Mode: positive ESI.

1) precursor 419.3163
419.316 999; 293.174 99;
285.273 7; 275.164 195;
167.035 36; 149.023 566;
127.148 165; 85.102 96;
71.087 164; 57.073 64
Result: [M+H]+ of C26H42O4; probably Diisononyl phthalate, CC(C)CCCCCCOC(=O)c1ccccc1C(=O)OCCCCCCC(C)C or a near isomer. Class: Benzene and substituted derivatives. Estimated probability 0.76. It comes off at 4.7 min.
Structure candidates for C26H42O4 [M+H]+, most likely first: Diisononyl phthalate, CC(C)CCCCCCOC(=O)c1ccccc1C(=O)OCCCCCCC(C)C (76%) | Bis(3,5,5-trimethylhexyl) phthalate, CC(CCOC(=O)c1ccccc1C(=O)OCCC(C)CC(C)(C)C)CC(C)(C)C (8%) | not listed (16%)
Peak formulas, by exact mass: 419.316 = C26H43O4+ precursor | 293.174 = C17H25O4+ (loss of C9H18) | 275.164 = C17H23O3+ (loss of C9H20O) | 149.023 = C8H5O3+ | 127.148 = C9H19+ | 85.102 = C6H13+

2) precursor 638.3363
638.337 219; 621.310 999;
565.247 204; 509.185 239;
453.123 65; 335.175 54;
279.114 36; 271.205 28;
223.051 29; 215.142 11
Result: Ion formula probably C33H54NO7P2+. Estimated probability 0.59. It comes off at 4.8 min.
Structure candidates for C33H50O7P2 [M+NH4]+, most likely first: CC(C)(C)c1ccc(OP2OCC3(CO2)COP(=O)(Oc2ccc(C(C)(C)C)cc2C(C)(C)C)OC3)c(C(C)(C)C)c1 (39%) | not listed (61%)
Peak formulas, by exact mass: 638.337 = C33H54NO7P2+ precursor | 621.310 = C33H51O7P2+ (loss of NH3) | 565.247 = C29H43O7P2+ (loss of C4H11N) | 509.185 = C25H35O7P2+ (loss of C8H19N) | 453.123 = C21H27O7P2+ (loss of C12H27N)

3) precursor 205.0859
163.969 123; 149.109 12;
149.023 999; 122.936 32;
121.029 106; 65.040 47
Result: [M+H-H2O]+ of C12H14O4; probably Monobutyl phthalate, CCCCOC(=O)c1ccccc1C(=O)O or a near isomer. Estimated probability 0.83. It comes off at 7.1 min.
Structure candidates for C12H14O4 [M+H-H2O]+, most likely first: Monobutyl phthalate, CCCCOC(=O)c1ccccc1C(=O)O (39%) | not listed (61%)
Peak formulas, by exact mass: 149.023 = C8H5O3+ (loss of C4H8) | 121.029 = C7H5O2+ (loss of C5H8O)

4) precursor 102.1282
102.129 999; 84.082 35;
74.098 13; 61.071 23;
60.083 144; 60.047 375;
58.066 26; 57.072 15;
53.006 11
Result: Ion formula probably C6H16N+. It comes off at 7.3 min.

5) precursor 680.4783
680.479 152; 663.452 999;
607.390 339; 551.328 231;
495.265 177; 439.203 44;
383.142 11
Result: Tentatively Tris(2,4-di-tert-butylphenyl)phosphate, CC(C)(C)c1ccc(OP(=O)(Oc2ccc(C(C)(C)C)cc2C(C)(C)C)Oc2ccc(C(C)(C)C)cc2C(C)(C)C)c(C(C)(C)C)c1 (C42H63O4P, [M+NH4]+). Estimated probability 0.59. It comes off at 7.7 min.
Structure candidates for C42H63O4P [M+NH4]+, most likely first: Tris(2,4-di-tert-butylphenyl)phosphate, CC(C)(C)c1ccc(OP(=O)(Oc2ccc(C(C)(C)C)cc2C(C)(C)C)Oc2ccc(C(C)(C)C)cc2C(C)(C)C)c(C(C)(C)C)c1 (59%) | tris(3,5-ditert-butylphenyl) phosphate, CC(C)(C)c1cc(OP(=O)(Oc2cc(C(C)(C)C)cc(C(C)(C)C)c2)Oc2cc(C(C)(C)C)cc(C(C)(C)C)c2)cc(C(C)(C)C)c1 (4%) | not listed (37%)
Peak formulas, by exact mass: 680.479 = C42H67NO4P+ precursor | 663.452 = C42H64O4P+ (loss of NH3) | 607.390 = C38H56O4P+ (loss of C4H11N) | 551.328 = C34H48O4P+ (loss of C8H19N) | 495.265 = C30H40O4P+ (loss of C12H27N) | 439.203 = C26H32O4P+

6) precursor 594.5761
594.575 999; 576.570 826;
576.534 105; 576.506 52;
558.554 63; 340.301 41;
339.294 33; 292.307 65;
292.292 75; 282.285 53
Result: Reads as inorganic or metal-containing ion. Estimated probability 0.80. It comes off at 7.8 min.

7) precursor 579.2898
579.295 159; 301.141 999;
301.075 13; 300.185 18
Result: Ion formula probably C32H44NaO8+. Estimated probability 0.87. It comes off at 8.6 min.
Peak formulas, by exact mass: 579.295 = C32H44NaO8+ precursor | 301.141 = C16H22NaO4+

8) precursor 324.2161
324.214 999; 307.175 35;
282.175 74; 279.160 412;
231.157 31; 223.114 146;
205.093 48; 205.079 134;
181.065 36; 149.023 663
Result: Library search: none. Tentative formulas, best first: C18H30NO4+ 0.46. Precursor loses C2H7N to 279.160. It comes off at 9.0 min.

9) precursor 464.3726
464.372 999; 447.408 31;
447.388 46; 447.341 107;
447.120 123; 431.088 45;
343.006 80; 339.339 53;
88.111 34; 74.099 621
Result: Ion formula probably C28H50NO4+. This scan alone may not settle the call. It comes off at 9.0 min.

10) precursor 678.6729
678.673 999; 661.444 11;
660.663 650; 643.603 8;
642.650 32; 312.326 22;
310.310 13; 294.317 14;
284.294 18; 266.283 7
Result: Tentatively the lipid Cer 44:1;O2 (C44H87NO3, [M+H]+). Estimated probability 0.59. It comes off at 9.1 min.
Peak formulas, by exact mass: 678.673 = C44H88NO3+ precursor | 660.663 = C44H86NO2+ (loss of H2O)

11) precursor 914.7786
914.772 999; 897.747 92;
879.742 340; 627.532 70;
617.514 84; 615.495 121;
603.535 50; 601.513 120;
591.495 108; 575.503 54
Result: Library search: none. No confident formula. Precursor loses H2O + NH3 to 879.742. It comes off at 9.3 min.

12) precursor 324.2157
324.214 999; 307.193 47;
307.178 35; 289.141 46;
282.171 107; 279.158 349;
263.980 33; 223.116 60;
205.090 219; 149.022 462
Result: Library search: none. No confident formula. Precursor loses C3H6 to 282.171, C2H7N to 279.158. It comes off at 11.4 min.

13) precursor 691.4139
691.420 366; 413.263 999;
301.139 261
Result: Ion formula probably C40H60NaO8+. This scan alone may not settle the call. It comes off at 11.5 min.

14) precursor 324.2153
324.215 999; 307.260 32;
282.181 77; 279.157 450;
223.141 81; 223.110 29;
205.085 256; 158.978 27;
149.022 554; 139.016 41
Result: Composition C18H30NO4+; not identified further. This scan alone may not settle the call. It comes off at 11.8 min.

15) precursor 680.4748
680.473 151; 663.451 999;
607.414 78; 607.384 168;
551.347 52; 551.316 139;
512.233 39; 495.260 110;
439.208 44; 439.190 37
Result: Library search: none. Tentative formulas, best first: C35H70NO9S+ 0.23. Precursor loses NH3 to 663.451. It comes off at 12.0 min.

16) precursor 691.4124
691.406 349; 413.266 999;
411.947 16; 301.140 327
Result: Ion formula probably C40H60NaO8+. This scan alone may not settle the call. Estimated probability 0.79. It comes off at 12.1 min.
Peak formulas, by exact mass: 413.266 = C24H38NaO4+ | 301.140 = C16H22NaO4+

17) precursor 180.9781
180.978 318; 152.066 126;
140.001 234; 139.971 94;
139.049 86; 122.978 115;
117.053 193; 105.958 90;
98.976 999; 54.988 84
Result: Reads as inorganic or metal-containing ion. Estimated probability 0.80. It comes off at 12.5 min.

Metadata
Source: Homo sapiens
Sample metadata: medium: delipidated serum DMEM; time: 24 h; strain: HuH-7 Lok; method: positive mode QTOF lipidomics; treatment: oleic acid 200 uM; genotype: GCKR P446L overexpression; material: cultured hepatoma cells
Data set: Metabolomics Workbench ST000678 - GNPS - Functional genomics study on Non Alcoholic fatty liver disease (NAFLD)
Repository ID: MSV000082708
